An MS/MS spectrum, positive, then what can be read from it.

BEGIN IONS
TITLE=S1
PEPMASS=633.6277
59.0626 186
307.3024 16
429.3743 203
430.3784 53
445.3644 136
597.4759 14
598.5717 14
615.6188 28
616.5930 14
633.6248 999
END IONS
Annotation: Precursor loses H2O to 615.6188. Elutes at 522 s.

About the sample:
Source: Mus musculus
Method: positive ion mode
Health: diabetic
Genotype: db/db diabetic
Material: Plasma
Study: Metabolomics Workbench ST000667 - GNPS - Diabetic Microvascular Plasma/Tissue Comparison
